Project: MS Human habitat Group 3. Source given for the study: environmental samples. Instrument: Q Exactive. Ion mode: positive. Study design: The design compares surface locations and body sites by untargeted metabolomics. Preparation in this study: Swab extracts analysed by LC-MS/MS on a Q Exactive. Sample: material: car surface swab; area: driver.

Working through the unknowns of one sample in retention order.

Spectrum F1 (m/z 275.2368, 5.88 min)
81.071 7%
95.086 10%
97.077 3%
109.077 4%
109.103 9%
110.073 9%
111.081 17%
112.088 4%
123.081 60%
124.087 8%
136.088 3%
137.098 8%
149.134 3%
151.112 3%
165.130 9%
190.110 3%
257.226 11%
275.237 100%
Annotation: Candidate ion formulas, none certain: C19H31O+ (score 0.93, explains 43%). Under C19H31O+: fragments: 151.112 C10H15O+, 149.134 C11H17+, 123.081 C8H11O+, 111.081 C7H11O+, 95.086 C7H11+.

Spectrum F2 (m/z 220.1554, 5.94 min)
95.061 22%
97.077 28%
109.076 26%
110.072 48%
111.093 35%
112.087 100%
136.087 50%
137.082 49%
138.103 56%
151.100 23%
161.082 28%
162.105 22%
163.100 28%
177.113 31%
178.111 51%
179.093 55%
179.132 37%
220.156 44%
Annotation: Ion formula probably C11H18N5+.

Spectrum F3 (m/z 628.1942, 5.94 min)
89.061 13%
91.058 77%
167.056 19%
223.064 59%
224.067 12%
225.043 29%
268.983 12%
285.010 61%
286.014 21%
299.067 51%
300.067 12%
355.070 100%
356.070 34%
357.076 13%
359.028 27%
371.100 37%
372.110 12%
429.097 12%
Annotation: Likely siloxane background ion. Estimated probability 0.95.

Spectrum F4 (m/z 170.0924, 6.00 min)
83.062 35%
85.077 19% "C4H9N2+ loss of C3H3NO2"
89.071 60% "C3H9N2O+ loss of C4H3NO"
97.078 18%
98.072 50% "C4H8N3+ loss of C3H4O2"
99.093 14%
110.072 20% "C5H8N3+ loss of C2H4O2"
111.092 71% "C6H11N2+ loss of CHNO2"
112.089 16%
113.108 21%
124.087 100% "C6H10N3+ loss of CH2O2"
125.073 17%
126.103 23% "C6H12N3+ loss of CO2"
128.082 14% "C5H10N3O+ loss of C2H2O"
130.063 68%
152.120 13%
154.134 26%
170.095 12%
Annotation: C7H12N3O2+; most likely C7H11N3O2 as [M+H]+. No structure assigned. Estimated probability 0.82.

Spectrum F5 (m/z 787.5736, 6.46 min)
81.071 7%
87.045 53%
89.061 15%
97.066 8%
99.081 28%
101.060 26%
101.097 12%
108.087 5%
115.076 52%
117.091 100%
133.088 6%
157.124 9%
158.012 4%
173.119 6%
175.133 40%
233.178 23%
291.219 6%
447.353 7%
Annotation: Low-mass fragments fit 173.119 C9H17O3+, 101.097 C6H13O+, 101.060 C5H9O2+, 99.081 C6H11O+, 87.045 C4H7O2+.

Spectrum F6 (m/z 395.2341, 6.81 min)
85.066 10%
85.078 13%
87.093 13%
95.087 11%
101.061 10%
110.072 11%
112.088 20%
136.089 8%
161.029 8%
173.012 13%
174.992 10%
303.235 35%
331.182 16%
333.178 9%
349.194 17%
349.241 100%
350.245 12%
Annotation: Precursor loses C2H6O to 349.194. Low-mass fragments fit 101.061 C5H9O2+.

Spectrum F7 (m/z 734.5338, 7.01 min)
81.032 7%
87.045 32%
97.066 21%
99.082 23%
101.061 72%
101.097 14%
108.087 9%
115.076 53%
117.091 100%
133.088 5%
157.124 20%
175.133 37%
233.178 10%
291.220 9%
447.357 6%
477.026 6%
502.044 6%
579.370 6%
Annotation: Low-mass fragments fit 115.076 C6H11O2+, 101.097 C6H13O+, 87.045 C4H7O2+.

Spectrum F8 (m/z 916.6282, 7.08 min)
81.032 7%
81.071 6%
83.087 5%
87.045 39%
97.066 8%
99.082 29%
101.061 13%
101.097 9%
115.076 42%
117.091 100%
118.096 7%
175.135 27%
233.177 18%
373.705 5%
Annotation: Low-mass fragments fit 101.097 C6H13O+, 101.061 C5H9O2+, 87.045 C4H7O2+, 83.087 C6H11+, 81.071 C6H9+.

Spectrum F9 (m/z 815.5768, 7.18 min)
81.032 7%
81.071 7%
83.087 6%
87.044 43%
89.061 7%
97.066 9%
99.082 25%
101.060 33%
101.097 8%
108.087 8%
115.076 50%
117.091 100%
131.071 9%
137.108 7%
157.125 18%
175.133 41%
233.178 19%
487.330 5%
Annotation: Low-mass fragments fit 137.108 C8H13N2+, 131.071 C6H11O3+, 117.091 C6H13O2+, 115.076 C6H11O2+, 101.097 C6H13O+, 101.060 C5H9O2+, 89.061 C4H9O2+, 87.044 C4H7O2+, 81.071 C6H9+.

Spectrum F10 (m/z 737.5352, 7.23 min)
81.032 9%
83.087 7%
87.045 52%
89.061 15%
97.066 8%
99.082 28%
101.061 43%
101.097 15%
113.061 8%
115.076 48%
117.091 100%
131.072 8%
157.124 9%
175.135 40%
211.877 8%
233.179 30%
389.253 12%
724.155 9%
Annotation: Low-mass fragments fit 157.124 C9H17O2+, 117.091 C6H13O2+, 101.097 C6H13O+, 97.066 C6H9O+, 89.061 C4H9O2+, 87.045 C4H7O2+.

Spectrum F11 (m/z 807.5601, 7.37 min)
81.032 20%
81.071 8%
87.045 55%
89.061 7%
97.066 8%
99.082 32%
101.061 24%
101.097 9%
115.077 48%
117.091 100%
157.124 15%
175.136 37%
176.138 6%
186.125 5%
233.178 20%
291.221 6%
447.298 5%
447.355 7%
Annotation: Low-mass fragments fit 117.091 C6H13O2+, 87.045 C4H7O2+.

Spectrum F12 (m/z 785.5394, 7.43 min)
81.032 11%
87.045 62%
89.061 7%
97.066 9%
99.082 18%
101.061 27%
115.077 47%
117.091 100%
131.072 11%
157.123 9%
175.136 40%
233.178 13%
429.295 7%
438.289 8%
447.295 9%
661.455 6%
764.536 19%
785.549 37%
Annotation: Low-mass fragments fit 157.123 C9H17O2+, 87.045 C4H7O2+.

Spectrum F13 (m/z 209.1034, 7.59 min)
83.062 11%
97.076 19% "C5H9N2+ loss of C4H4N2O2"
98.072 14% "C4H8N3+ loss of C5H5NO2"
109.076 12% "C6H9N2+ loss of C3H4N2O2"
110.072 22% "C5H8N3+ loss of C4H5NO2"
111.092 16% "C6H11N2+ loss of C3H2N2O2"
112.087 17% "C5H10N3+ loss of C4H3NO2"
117.960 20%
122.072 32% "C6H8N3+ loss of C3H5NO2"
124.087 22% "C6H10N3+ loss of C3H3NO2"
138.104 14%
150.066 37% "C7H8N3O+ loss of C2H5NO"
150.105 14%
163.098 40% "C8H11N4+ loss of CH2O2"
164.082 15% "C8H10N3O+ loss of CH3NO"
165.116 20%
168.077 100% "C7H10N3O2+ loss of C2H3N"
181.109 11% "C8H13N4O+ loss of CO"
Annotation: Ion formula probably C9H13N4O2+. A better scan would help confirm this. Estimated probability 0.86.

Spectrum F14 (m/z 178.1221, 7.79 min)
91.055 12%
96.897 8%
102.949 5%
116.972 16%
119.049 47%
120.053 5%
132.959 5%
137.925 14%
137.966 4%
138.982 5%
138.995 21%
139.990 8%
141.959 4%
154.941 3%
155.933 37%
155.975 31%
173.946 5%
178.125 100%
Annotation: Precursor loses C3H9N to 119.049. Low-mass fragments fit 91.055 C7H7+.

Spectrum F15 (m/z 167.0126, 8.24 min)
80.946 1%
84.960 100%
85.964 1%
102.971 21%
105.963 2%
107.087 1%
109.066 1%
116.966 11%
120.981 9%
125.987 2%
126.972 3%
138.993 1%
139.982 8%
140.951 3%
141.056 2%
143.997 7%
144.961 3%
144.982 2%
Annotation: Likely inorganic or metal-containing ion. Estimated probability 0.80.
